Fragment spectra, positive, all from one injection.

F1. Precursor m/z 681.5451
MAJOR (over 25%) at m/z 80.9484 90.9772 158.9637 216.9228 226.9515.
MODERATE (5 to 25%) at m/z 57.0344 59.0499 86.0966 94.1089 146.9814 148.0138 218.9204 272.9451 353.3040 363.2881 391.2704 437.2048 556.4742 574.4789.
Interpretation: Likely inorganic or metal-containing ion. (p = 0.80). It comes off at 4329 s.

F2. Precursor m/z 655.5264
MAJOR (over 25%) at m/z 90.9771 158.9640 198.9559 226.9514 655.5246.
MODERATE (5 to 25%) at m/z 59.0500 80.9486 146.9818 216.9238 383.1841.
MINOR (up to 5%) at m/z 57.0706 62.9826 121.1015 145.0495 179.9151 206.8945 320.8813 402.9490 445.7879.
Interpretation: Likely inorganic or metal-containing ion. (p = 0.80). It comes off at 4315 s.

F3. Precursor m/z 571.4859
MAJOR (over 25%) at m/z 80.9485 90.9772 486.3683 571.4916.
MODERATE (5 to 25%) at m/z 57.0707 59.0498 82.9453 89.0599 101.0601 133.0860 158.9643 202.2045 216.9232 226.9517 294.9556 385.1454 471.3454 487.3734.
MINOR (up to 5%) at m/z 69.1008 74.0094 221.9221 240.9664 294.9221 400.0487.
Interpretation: By mass alone: 101.0601 C5H9O2+, 89.0599 C4H9O2+, 59.0498 C3H7O+, 57.0707 C4H9+. Formula: undetermined. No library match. It comes off at 4318 s.

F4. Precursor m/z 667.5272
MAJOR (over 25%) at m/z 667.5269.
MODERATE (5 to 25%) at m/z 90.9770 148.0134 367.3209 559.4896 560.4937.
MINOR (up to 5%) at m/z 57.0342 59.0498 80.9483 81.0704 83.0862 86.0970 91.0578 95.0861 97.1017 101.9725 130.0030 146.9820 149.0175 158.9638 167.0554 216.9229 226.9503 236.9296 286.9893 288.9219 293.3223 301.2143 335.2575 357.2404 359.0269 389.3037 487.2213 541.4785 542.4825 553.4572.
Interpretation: Ion formula probably C41H72NaO5+. It comes off at 4307 s.
Peak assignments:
  m/z 667.5269 precursor
  m/z 560.4937 C38H65NaO+•
  m/z 559.4896 C40H63O+ (CH9NaO4 lost)
  m/z 541.4785 C40H61+ (CH11NaO5 lost)
  m/z 389.3037 C23H42NaO3+
  m/z 367.3209 C23H43O3+
  m/z 357.2404 C21H34NaO3+
  m/z 301.2143 C18H30NaO2+
  m/z 148.0134 C6H5NaO3+•
  m/z 95.0861 C7H11+
  m/z 83.0862 C6H11+
  m/z 59.0498 C3H7O+

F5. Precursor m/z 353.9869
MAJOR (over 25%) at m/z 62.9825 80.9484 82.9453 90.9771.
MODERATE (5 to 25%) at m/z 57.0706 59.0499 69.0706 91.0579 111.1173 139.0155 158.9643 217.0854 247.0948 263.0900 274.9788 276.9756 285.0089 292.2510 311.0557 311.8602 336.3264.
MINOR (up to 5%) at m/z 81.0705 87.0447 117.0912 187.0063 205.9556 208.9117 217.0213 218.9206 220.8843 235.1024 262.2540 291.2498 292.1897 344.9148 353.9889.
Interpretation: Likely inorganic or metal-containing ion. (p = 0.80). It comes off at 4333 s.

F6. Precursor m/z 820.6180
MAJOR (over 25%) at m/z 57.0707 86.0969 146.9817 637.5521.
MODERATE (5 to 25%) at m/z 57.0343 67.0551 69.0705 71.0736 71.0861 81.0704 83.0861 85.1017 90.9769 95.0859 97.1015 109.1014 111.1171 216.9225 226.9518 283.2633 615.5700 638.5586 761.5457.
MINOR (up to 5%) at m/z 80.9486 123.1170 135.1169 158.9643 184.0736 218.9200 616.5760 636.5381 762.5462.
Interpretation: Tentatively the lipid PC O-38:3 (C46H88NO7P, [M+Na]+). (p = 0.55). It comes off at 4314 s.
Peak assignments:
  m/z 761.5457 C43H79NaO7P+ (C3H9N lost)
  m/z 615.5700 C39H76NaO3+
  m/z 283.2633 C18H35O2+
  m/z 146.9817 C2H5NaO4P+
  m/z 111.1171 C8H15+
  m/z 109.1014 C8H13+
  m/z 97.1015 C7H13+
  m/z 95.0859 C7H11+
  m/z 86.0969 C5H12N+
  m/z 85.1017 C6H13+
  m/z 83.0861 C6H11+
  m/z 81.0704 C6H9+
  m/z 71.0861 C5H11+
  m/z 69.0705 C5H9+
  m/z 67.0551 C5H7+
  m/z 57.0707 C4H9+
  m/z 57.0343 C3H5O+

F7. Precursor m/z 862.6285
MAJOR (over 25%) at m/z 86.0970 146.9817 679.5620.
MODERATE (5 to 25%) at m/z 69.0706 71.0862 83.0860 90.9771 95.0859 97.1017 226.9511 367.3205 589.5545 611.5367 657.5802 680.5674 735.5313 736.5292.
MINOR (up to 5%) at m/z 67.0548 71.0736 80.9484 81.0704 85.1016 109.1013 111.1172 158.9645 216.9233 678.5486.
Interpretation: Ion formula probably C48H90NNaO8P+. (p = 0.64). It comes off at 4319 s.
Peak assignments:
  m/z 657.5802 C41H78NaO4+
  m/z 611.5367 C39H72NaO3+
  m/z 146.9817 C2H5NaO4P+
  m/z 97.1017 C7H13+
  m/z 95.0859 C7H11+
  m/z 86.0970 C5H12N+
  m/z 83.0860 C6H11+
  m/z 81.0704 C6H9+
  m/z 71.0862 C5H11+
  m/z 69.0706 C5H9+

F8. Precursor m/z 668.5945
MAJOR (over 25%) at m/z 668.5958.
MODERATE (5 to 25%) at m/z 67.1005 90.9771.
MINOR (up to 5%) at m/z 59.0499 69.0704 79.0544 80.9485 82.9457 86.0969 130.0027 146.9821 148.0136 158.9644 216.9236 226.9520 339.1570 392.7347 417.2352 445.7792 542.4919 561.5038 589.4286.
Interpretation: Likely inorganic or metal-containing ion. (p = 0.80). It comes off at 4322 s.

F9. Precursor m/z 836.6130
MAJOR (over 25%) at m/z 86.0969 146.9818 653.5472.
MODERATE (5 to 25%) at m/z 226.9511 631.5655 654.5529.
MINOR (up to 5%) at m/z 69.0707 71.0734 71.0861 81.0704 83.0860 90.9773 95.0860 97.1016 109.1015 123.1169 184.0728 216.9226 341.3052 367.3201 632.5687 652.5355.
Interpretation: C46H88NNaO8P+; most likely C46H88NO8P as [M+Na]+. No structure assigned. Class: Glycerophospholipids. (p = 0.88). It comes off at 4319 s.
Peak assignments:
  m/z 146.9818 C2H5NaO4P+
  m/z 95.0860 C7H11+
  m/z 86.0969 C5H12N+

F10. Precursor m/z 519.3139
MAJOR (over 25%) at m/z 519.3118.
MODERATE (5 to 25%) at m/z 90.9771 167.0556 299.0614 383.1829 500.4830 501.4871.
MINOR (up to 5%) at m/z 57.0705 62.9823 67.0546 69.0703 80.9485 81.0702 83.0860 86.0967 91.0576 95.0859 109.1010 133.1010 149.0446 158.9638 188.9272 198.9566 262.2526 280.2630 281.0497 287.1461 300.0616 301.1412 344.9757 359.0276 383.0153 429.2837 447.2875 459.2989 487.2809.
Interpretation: By mass alone: 133.1010 C10H13+, 109.1010 C8H13+, 95.0859 C7H11+, 86.0967 C5H12N+, 83.0860 C6H11+, 81.0702 C6H9+, 69.0703 C5H9+, 67.0546 C5H7+, 57.0705 C4H9+. Possible markers: 86.0967 (leucine or isoleucine immonium). Formula: undetermined. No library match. It comes off at 4324 s.

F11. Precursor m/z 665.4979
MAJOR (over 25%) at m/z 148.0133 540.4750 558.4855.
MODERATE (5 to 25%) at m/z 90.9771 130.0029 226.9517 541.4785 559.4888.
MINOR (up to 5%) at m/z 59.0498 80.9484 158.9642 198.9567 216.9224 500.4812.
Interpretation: Ion formula probably C36H71N2NaO5P+. Another ion of the same compound would help confirm this. (p = 0.69). It comes off at 4310 s.
Peak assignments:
  m/z 540.4750 C34H63NNaO2+ (C2H8NO3P lost)
  m/z 148.0133 C2H8NNaO3P+

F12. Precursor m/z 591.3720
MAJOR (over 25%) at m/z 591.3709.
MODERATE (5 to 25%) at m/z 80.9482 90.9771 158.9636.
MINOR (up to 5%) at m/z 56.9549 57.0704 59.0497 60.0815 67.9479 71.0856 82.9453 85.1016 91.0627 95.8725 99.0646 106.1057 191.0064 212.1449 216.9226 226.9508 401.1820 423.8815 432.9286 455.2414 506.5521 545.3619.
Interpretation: By mass alone: 85.1016 C6H13+, 71.0856 C5H11+, 60.0815 C3H10N+, 59.0497 C3H7O+, 57.0704 C4H9+. Formula: undetermined. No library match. It comes off at 4321 s.

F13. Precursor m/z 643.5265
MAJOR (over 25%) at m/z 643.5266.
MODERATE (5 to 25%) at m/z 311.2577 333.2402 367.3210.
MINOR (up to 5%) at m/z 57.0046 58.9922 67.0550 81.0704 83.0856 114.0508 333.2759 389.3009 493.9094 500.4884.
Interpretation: C39H72NaO5+; most likely C39H72O5 as [M+Na]+. No structure assigned. (p = 0.96). It comes off at 4309 s.
Peak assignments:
  m/z 643.5266 precursor
  m/z 367.3210 C23H43O3+
  m/z 333.2759 C20H38NaO2+
  m/z 333.2402 C19H34NaO3+
  m/z 83.0856 C6H11+
  m/z 81.0704 C6H9+
  m/z 67.0550 C5H7+

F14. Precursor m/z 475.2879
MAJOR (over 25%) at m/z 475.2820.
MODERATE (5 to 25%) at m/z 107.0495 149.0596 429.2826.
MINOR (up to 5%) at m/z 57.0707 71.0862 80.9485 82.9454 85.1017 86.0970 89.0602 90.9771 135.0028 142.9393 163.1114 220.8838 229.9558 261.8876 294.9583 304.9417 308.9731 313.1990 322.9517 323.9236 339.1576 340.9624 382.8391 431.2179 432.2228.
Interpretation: Neutral losses: CH2O2 to 429.2826. By mass alone: 107.0495 C7H7O+, 86.0970 C5H12N+. Formula: undetermined. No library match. It comes off at 4316 s.

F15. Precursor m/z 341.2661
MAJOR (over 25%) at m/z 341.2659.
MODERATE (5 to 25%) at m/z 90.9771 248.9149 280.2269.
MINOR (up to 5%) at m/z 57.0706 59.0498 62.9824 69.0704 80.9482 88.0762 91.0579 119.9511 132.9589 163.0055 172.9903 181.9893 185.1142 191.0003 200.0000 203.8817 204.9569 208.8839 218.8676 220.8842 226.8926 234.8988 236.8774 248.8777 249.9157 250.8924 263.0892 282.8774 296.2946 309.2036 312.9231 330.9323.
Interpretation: By mass alone: 69.0704 C5H9+, 59.0498 C3H7O+. Formula: undetermined. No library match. It comes off at 4328 s.

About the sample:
Species: Bathymodiolus azoricus
Instrument: Q Exactive
Preparation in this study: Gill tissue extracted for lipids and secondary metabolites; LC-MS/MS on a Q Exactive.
Material: gill tissue
Title: Bathymodiolus comp
Keywords: metabolomics
MassIVE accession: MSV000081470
